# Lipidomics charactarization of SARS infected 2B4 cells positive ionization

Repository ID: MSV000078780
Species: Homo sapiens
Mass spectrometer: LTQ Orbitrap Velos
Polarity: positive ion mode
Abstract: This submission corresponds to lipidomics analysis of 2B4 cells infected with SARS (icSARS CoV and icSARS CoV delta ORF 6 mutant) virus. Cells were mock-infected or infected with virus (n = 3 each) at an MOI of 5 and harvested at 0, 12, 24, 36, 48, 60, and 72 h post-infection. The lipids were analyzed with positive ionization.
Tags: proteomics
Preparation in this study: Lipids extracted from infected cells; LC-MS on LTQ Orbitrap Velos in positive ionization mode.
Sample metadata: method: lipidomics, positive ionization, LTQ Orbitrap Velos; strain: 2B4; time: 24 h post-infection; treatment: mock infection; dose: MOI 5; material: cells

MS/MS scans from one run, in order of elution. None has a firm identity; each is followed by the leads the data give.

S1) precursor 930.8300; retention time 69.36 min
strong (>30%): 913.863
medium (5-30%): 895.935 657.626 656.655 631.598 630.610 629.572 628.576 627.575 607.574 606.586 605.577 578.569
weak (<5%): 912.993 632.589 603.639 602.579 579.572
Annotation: Best ion formula, uncertain: C59H110NO6+. What was isolated is the M+2 isotope of that ion.

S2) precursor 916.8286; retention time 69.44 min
strong (>30%): 916.830 [C58H110NO6+ precursor] 899.851 617.571 [C37H77O6+] 603.557 [C39H73NO3+•]
medium (5-30%): 631.587 589.528
weak (<5%): 645.688 634.548 618.297
Annotation: Best ion formula, uncertain: C58H110NO6+. Estimated probability 0.79.

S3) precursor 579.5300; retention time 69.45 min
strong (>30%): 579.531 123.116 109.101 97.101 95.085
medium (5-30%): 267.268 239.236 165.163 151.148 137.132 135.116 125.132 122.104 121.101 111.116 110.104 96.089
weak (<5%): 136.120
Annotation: Low-mass fragments fit 165.163 C12H21+, 151.148 C11H19+, 137.132 C10H17+, 135.116 C10H15+, 125.132 C9H17+, 123.116 C9H15+, 121.101 C9H13+, 111.116 C8H15+, 109.101 C8H13+, 97.101 C7H13+, 95.085 C7H11+. Formula candidates: C37H71O4+ 0.25. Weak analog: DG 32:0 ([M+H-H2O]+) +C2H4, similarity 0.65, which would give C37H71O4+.

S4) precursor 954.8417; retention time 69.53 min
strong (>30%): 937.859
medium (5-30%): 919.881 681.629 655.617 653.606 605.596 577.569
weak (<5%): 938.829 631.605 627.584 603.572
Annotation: The ion is C61H112NO6+. A better scan would help confirm this. Much of the strong signal is not assigned to this ion.

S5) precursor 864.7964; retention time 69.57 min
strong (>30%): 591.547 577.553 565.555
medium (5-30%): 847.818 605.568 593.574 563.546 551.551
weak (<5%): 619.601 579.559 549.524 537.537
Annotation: Best ion formula, uncertain: C54H106NO6+.

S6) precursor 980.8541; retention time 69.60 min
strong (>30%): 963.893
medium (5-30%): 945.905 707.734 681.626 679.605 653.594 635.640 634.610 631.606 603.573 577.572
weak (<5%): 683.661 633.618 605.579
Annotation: Best ion formula, uncertain: C63H114NO6+. A better scan would help confirm this. Much of the strong signal is not assigned to this ion.

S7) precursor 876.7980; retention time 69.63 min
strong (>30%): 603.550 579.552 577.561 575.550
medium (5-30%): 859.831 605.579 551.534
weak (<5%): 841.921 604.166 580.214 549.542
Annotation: Best ion formula, uncertain: C55H106NO6+. A better scan would help confirm this.

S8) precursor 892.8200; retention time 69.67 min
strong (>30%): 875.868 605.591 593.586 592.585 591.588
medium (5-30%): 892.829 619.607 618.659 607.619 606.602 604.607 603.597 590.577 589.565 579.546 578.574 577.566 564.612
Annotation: Best ion formula, uncertain: C56H108NO6+. What was isolated is the M+2 isotope of that ion.

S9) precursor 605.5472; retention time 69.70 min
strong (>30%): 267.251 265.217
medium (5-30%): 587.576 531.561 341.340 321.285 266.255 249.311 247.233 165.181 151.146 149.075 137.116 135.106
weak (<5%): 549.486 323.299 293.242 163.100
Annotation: The ion is C39H73O4+. A better scan would help confirm this.

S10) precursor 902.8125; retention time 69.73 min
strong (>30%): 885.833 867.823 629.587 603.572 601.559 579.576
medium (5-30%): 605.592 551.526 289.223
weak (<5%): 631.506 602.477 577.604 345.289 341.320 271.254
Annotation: Best ion formula, uncertain: C57H108NO6+. A better scan would help confirm this.

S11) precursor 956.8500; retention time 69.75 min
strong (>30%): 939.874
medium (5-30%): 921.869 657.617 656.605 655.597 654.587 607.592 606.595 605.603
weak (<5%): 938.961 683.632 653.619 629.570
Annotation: Best ion formula, uncertain: C61H112NO6+. What was isolated is the M+2 isotope of that ion.

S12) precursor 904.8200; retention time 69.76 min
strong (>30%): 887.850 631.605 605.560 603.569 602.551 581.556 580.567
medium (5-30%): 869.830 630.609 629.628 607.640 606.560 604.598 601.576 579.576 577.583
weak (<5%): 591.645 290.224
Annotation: The ion is C57H108NO6+. What was isolated is the M+2 isotope of that ion.

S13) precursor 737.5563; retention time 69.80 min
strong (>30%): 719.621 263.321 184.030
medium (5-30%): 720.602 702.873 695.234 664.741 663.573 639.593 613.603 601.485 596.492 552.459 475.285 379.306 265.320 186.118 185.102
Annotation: Best ion formula, uncertain: C42H78N2O6P+. A better scan would help confirm this.

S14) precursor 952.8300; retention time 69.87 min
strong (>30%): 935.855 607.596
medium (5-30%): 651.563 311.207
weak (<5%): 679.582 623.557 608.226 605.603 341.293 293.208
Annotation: The ion is C61H110NO6+. A better scan would help confirm this.

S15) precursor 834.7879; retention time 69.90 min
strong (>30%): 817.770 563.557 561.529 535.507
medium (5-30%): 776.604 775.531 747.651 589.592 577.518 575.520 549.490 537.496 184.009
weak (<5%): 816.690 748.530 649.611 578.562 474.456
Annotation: The ion is C53H104NO5+.
